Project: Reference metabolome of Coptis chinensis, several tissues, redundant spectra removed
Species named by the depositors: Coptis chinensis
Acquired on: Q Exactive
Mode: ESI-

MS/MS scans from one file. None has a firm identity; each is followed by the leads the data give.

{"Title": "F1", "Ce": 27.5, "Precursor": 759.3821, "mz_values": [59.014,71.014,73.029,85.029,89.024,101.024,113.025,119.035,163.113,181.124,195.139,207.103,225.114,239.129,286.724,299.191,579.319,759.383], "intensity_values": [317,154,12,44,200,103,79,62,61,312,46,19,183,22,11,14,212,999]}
Ion formula probably C37H59O16-. Confidence 0.81.
Assigned peaks: 59.014: C2H3O2-; 71.014: C3H3O2-; 85.029: C4H5O2-; 89.024: C3H5O3-; 101.024: C4H5O3-; 113.025: C5H5O3-; 119.035: C4H7O4-; 163.113: C11H15O-; 181.124: C11H17O2-; 195.139: C12H19O2-; 207.103: C12H15O3-; 225.114: C12H17O4-; 239.129: C13H19O4-; 579.319: C31H47O10-; 759.383: precursor

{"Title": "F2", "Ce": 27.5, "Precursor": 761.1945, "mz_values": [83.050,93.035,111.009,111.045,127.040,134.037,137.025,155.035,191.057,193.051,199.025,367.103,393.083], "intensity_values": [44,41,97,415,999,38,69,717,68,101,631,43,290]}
Ion formula probably C35H37O19-. Confidence 0.52.
Assigned peaks: 83.050: C5H7O-; 93.035: C6H5O-; 111.009: C5H3O3-; 111.045: C6H7O2-; 127.040: C6H7O3-; 137.025: C7H5O3-; 155.035: C7H7O4-; 191.057: C7H11O6-; 193.051: C10H9O4-; 199.025: C8H7O6-; 367.103: C17H19O9-; 393.083: C18H17O10-

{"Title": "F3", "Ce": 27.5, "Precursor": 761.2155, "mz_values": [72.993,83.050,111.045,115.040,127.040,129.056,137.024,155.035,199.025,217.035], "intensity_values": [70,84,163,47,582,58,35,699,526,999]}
Small ions: 129.056 C6H9O3-, 127.040 C6H7O3-, 111.045 C6H7O2-, 83.050 C5H7O-, 72.993 C2HO3-.

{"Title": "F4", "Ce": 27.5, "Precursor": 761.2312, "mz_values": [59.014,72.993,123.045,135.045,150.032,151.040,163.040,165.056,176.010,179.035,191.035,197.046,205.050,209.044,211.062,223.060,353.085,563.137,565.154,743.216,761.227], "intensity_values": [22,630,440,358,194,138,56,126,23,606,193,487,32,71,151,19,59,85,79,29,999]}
Ion formula probably C36H41O18-. Confidence 0.80.
Assigned peaks: 72.993: C2HO3-; 123.045: C7H7O2-; 135.045: C8H7O2-; 150.032: C8H6O3-•; 151.040: C8H7O3-; 163.040: C9H7O3-; 165.056: C9H9O3-; 179.035: C9H7O4-; 191.035: C10H7O4-; 197.046: C9H9O5-; 205.050: C11H9O4-; 211.062: C10H11O5-; 761.227: precursor

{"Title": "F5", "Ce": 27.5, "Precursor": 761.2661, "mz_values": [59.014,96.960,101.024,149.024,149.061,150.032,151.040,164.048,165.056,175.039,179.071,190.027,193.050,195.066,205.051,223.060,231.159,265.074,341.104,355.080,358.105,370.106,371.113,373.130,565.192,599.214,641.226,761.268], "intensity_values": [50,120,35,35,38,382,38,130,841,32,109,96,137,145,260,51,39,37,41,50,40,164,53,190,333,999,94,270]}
Ion C37H45O17-, likely [M-H]- of C37H46O17; structure open. Confidence 0.80.
Assigned peaks: 59.014: C2H3O2-; 150.032: C8H6O3-•; 164.048: C9H8O3-•; 165.056: C9H9O3-; 179.071: C10H11O3-; 193.050: C10H9O4-; 195.066: C10H11O4-; 205.051: C11H9O4-; 341.104: C19H17O6-; 370.106: C20H18O7-•; 371.113: C20H19O7-; 373.130: C20H21O7-; 565.192: C27H33O13-; 599.214: C31H35O12-; 641.226: C33H37O13-; 761.268: precursor

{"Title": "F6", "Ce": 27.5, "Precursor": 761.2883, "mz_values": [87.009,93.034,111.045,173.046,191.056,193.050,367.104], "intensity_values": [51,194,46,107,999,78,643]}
Small ions: 93.034 C6H5O-, 87.009 C3H3O3-.

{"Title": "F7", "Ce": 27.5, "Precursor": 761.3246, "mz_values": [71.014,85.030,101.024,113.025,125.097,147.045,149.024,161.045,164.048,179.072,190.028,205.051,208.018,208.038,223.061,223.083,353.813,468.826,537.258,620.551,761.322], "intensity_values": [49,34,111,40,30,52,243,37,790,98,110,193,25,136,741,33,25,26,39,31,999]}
Ion formula probably C35H53O18-. Confidence 0.70.
Assigned peaks: 71.014: C3H3O2-; 85.030: C4H5O2-; 101.024: C4H5O3-; 113.025: C5H5O3-; 147.045: C9H7O2-; 149.024: C8H5O3-; 161.045: C6H9O5-; 164.048: C9H8O3-•; 179.072: C10H11O3-; 190.028: C10H6O4-•; 205.051: C11H9O4-; 208.038: C10H8O5-•; 223.061: C11H11O5-; 223.083: C8H15O7-; 537.258: C24H41O13-; 761.322: precursor

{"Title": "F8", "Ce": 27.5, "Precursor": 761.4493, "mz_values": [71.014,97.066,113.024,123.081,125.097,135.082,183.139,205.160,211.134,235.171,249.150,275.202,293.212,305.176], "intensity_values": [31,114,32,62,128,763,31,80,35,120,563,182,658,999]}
Small ions: 135.082 C9H11O-, 125.097 C8H13O-, 123.081 C8H11O-, 97.066 C6H9O-.

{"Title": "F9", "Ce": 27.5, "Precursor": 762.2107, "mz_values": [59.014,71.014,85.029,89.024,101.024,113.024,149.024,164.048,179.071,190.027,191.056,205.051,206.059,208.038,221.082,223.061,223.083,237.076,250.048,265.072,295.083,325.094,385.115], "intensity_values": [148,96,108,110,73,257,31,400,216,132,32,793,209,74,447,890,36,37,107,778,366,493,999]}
Small ions: 113.024 C5H5O3-, 101.024 C4H5O3-, 89.024 C3H5O3-, 85.029 C4H5O2-, 71.014 C3H3O2-, 59.014 C2H3O2-.

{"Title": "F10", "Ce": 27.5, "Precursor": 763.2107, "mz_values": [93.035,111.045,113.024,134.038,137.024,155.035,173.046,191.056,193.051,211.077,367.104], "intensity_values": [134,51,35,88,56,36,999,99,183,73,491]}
Small ions: 111.045 C6H7O2-, 93.035 C6H5O-.

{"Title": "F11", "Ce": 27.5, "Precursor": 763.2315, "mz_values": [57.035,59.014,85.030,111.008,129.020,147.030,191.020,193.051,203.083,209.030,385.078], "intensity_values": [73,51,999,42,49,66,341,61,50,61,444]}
Small ions: 85.030 C4H5O2-, 59.014 C2H3O2-, 57.035 C3H5O-.

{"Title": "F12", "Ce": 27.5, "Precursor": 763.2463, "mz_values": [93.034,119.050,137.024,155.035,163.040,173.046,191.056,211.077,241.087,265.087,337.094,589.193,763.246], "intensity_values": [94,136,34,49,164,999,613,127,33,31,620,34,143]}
Ion C36H43O18-, likely [M-H]- of C36H44O18; structure open. Confidence 0.70.
Assigned peaks: 93.034: C6H5O-; 119.050: C8H7O-; 155.035: C7H7O4-; 163.040: C9H7O3-; 173.046: C7H9O5-; 191.056: C7H11O6-; 211.077: C14H11O2-; 337.094: C16H17O8-; 763.246: precursor

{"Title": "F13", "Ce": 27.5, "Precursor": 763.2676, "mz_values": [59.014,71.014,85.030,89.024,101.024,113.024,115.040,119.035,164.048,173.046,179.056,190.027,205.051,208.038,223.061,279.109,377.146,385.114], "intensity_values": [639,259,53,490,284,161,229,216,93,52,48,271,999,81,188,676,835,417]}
Small ions: 173.046 C7H9O5-, 115.040 C5H7O3-, 113.024 C5H5O3-, 101.024 C4H5O3-, 89.024 C3H5O3-, 85.030 C4H5O2-, 71.014 C3H3O2-, 59.014 C2H3O2-.

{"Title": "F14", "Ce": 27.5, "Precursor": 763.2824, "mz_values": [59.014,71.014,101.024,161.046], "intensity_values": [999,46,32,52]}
Ion C37H47O17-, likely [M+HCOO]- of C36H46O15; structure open. Confidence 0.73.
Assigned peaks: 59.014: C2H3O2-; 71.014: C3H3O2-; 161.046: C6H9O5-

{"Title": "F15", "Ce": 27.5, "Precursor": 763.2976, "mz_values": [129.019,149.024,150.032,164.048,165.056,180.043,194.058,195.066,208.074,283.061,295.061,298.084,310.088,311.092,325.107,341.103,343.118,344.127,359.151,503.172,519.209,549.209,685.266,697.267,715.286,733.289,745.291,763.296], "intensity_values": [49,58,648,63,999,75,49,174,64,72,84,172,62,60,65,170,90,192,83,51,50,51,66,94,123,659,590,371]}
Ion C41H47O14-, likely [M-H]- of C41H48O14; structure open. Confidence 0.79.
Assigned peaks: 129.019: C5H5O4-; 149.024: C8H5O3-; 150.032: C8H6O3-•; 165.056: C9H9O3-; 195.066: C10H11O4-; 283.061: C16H11O5-; 295.061: C17H11O5-; 298.084: C17H14O5-•; 311.092: C18H15O5-; 325.107: C19H17O5-; 341.103: C19H17O6-; 343.118: C19H19O6-; 344.127: C19H20O6-•; 359.151: C20H23O6-; 503.172: C29H27O8-; 519.209: C23H35O13-; 685.266: C39H41O11- (loss of C2H6O3); 697.267: C40H41O11- (loss of CH6O3); 733.289: C40H45O13- (loss of CH2O); 763.296: precursor
